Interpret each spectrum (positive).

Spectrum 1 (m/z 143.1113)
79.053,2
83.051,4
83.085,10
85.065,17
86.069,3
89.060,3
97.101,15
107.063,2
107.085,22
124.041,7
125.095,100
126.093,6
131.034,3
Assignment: Unknown. RT 56 s.

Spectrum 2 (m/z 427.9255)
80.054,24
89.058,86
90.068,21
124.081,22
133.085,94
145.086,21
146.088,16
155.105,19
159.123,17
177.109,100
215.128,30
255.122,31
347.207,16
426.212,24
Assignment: By mass alone: 159.123 C6H15N4O+, 145.086 C7H13O3+. RT 205 s.

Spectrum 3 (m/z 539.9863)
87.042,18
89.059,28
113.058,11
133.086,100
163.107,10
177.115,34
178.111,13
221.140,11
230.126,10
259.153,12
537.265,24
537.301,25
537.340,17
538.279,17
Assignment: By mass alone: 133.086 C6H13O3+, 89.059 C4H9O2+. RT 212 s.

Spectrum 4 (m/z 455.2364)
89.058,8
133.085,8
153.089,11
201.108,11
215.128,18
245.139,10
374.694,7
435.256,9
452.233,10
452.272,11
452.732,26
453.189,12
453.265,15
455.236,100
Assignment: By mass alone: 133.085 C6H13O3+. RT 217 s.

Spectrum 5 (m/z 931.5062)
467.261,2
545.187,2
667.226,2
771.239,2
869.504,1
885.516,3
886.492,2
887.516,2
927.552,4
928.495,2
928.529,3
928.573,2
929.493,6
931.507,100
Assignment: Not annotated. RT 220 s.

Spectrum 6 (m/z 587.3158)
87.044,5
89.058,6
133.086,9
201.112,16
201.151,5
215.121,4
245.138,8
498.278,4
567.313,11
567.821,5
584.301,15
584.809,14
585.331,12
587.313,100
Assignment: By mass alone: 133.086 C6H13O3+, 87.044 C4H7O2+. RT 229 s.

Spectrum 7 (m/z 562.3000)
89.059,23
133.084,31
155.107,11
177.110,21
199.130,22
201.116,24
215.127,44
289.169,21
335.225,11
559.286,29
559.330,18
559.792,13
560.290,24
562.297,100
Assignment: By mass alone: 89.059 C4H9O2+. RT 266 s.

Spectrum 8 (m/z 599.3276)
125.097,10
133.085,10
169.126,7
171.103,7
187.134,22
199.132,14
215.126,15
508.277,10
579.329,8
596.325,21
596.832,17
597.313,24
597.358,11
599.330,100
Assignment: By mass alone: 133.085 C6H13O3+. RT 270 s.

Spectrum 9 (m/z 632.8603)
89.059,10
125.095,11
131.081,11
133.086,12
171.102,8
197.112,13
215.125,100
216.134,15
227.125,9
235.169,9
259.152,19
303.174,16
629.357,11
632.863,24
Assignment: By mass alone: 131.081 C5H11N2O2+, 89.059 C4H9O2+. RT 277 s.

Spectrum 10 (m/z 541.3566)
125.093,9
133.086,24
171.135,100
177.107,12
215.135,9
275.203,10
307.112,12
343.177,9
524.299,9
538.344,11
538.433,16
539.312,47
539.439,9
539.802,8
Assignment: Best ion formula, uncertain: C26H53O11+. A better scan would help confirm this. Some main peaks are unassigned, so the spectrum may be mixed. RT 290 s.

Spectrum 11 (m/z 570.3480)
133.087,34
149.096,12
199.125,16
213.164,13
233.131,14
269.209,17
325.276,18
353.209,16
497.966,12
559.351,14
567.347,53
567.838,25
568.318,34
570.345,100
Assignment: By mass alone: 149.096 C10H13O+. RT 317 s.

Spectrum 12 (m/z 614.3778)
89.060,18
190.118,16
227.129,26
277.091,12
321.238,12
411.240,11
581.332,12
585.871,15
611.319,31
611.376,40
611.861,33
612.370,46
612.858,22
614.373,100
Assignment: By mass alone: 89.060 C4H9O2+. RT 318 s.

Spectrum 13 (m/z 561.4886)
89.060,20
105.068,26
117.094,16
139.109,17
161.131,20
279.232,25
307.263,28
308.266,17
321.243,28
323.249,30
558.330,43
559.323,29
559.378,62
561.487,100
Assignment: Best ion formula, uncertain: C36H65O4+. A better scan would help confirm this. RT 359 s.

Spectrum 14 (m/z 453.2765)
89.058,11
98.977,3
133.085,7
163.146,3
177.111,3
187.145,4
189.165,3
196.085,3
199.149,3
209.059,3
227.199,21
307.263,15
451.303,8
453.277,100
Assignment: By mass alone: 133.085 C6H13O3+. RT 365 s.

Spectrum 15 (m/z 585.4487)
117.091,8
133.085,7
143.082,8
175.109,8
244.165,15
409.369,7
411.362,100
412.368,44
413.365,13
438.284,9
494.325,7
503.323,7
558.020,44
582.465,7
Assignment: By mass alone: 117.091 C6H13O2+. RT 530 s.

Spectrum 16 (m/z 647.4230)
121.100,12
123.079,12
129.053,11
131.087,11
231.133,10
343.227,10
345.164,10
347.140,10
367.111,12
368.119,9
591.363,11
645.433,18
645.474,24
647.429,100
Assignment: By mass alone: 121.100 C9H13+. RT 535 s.

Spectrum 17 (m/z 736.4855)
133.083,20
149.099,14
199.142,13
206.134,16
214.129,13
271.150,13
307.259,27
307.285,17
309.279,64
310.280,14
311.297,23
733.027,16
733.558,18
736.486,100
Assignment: No confident match or formula. RT 542 s.
